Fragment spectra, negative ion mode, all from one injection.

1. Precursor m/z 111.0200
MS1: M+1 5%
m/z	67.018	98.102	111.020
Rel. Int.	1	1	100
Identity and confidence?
Composition C4H3N2O2-; not identified further. A better scan would help confirm this. It comes off at 12.1 min.

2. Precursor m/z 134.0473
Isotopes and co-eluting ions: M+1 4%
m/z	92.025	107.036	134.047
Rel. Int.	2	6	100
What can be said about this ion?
Composition C5H4N5-; not identified further. May be an in-source fragment. It comes off at 12.2 min.
Peak assignments: 92.025 = C4H2N3- (loss of CH2N2) | 107.036 = C4H3N4- (loss of HCN) | 134.047 = C5H4N5- precursor

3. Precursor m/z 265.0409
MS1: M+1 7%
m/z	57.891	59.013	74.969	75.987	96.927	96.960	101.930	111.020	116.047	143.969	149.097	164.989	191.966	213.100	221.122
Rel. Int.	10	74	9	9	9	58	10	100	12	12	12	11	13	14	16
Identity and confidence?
[M+Cl]- of C9H12N2O5; a weak lead is deoxyuridine, O=c1ccn(C2CC(O)C(CO)O2)c(=O)[nH]1 or something close to it. The selected precursor is its M+2 isotope peak. It comes off at 10.6 min.

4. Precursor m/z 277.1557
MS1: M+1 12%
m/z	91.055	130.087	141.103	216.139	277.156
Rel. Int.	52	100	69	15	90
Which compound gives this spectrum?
[M-H]- of C15H22N2O3; a weak lead is H-Phe-Leu-OH, CC(C)CC(NC(=O)C(N)Cc1ccccc1)C(=O)O or something close to it. Class: Carboxylic acids and derivatives. It comes off at 11.7 min.
Peak assignments: 91.055 = C7H7- | 130.087 = C6H12NO2- | 141.103 = C7H13N2O- | 216.139 = C14H18NO- (loss of CH3NO2) | 277.156 = C15H21N2O3- precursor
Ranked candidates for C15H22N2O3 [M-H]-: H-Phe-Leu-OH, CC(C)CC(NC(=O)C(N)Cc1ccccc1)C(=O)O, p=0.16 | Phenylalanylisoleucine, CCC(C)C(NC(=O)C(N)Cc1ccccc1)C(=O)O, p=0.12 | something else, p=0.72

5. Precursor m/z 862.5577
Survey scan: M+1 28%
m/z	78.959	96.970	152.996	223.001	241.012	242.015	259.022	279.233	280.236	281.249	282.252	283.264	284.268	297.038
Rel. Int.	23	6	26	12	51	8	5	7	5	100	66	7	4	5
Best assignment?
Probably PI 36:2, C45H83O13P, as [M-H]-. The selected precursor is its M+1 isotope peak. It comes off at 10.9 min.

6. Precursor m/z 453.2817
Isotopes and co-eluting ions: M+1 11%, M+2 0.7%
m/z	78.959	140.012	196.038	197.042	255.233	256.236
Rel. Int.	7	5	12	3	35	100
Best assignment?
Composition C21H43NO7P-; not identified further. The selected precursor is its M+1 isotope peak. It comes off at 11.3 min.

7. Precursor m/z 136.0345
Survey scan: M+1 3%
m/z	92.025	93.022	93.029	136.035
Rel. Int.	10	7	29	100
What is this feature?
Composition C5H3N4O-; not identified further. The selected precursor is its M+1 isotope peak. It comes off at 12.0 min.

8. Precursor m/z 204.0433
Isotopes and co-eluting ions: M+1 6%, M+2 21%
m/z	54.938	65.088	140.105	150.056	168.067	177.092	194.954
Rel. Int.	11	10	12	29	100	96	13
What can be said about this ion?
Composition C8H11ClNO3-; not identified further. This ion alone may not settle the call. It comes off at 10.6 min.

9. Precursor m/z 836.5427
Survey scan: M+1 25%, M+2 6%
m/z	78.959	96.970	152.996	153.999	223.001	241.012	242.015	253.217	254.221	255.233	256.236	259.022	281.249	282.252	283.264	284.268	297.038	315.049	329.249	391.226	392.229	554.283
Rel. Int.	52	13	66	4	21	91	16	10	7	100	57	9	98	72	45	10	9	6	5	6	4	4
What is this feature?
Probably PI 34:1, C43H81O13P, as [M-H]-. The selected precursor is its M+1 isotope peak. It comes off at 11.0 min.

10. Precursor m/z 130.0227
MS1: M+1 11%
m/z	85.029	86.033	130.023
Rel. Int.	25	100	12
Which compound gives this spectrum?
Composition C5H5O4-; not identified further. The selected precursor is its M+1 isotope peak. It comes off at 10.2 min.

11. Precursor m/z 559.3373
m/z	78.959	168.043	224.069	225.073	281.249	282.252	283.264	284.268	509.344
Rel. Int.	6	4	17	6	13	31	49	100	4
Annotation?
Best ion formula, uncertain: C26H54ClNO7P-. The selected precursor is its M+1 isotope peak. It comes off at 11.0 min.

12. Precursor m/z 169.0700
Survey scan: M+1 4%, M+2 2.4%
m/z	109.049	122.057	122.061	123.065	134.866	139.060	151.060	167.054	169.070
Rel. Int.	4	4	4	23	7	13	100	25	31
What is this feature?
Composition C8H10NO3-; not identified further. The selected precursor is its M+1 isotope peak. It comes off at 10.3 min.

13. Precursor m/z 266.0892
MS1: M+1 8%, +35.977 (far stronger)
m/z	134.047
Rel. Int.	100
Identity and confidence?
[M-H]- of C10H13N5O4, probably Adenosine, Nc1ncnc2c1ncn2C1OC(CO)C(O)C1O. It comes off at 12.0 min.
Peak assignments: 134.047 = C5H4N5- deprotonated adenine
Ranked candidates for C10H13N5O4 [M-H]-: Adenosine, Nc1ncnc2c1ncn2C1OC(CO)C(O)C1O, p=0.78 | something else, p=0.22

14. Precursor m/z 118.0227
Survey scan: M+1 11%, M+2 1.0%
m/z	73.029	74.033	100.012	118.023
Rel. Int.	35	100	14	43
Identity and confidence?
Composition C4H5O4-; not identified further. The selected precursor is its M+1 isotope peak. It comes off at 11.8 min.

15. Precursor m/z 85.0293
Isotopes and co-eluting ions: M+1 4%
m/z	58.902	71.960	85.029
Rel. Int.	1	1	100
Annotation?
Composition C4H5O2-; not identified further. May be an in-source fragment. It comes off at 10.6 min.

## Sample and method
Organism: Mus musculus
Acquired on: Thermo Exactive Plus Orbitrap
Study design: Mouse bone marrow-derived macrophages were stimulated with LPS, cystine starvation, or both to study a lytic cell death driven by innate immune signaling and metabolic disruption. Polar metabolites were profiled by untargeted HILIC LC-MS in positive and negative modes.
This injection: genotype: wild type; treatment: LPS; material: bone marrow-derived macrophages; time: 9 h; method: HILIC, negative mode
Dataset: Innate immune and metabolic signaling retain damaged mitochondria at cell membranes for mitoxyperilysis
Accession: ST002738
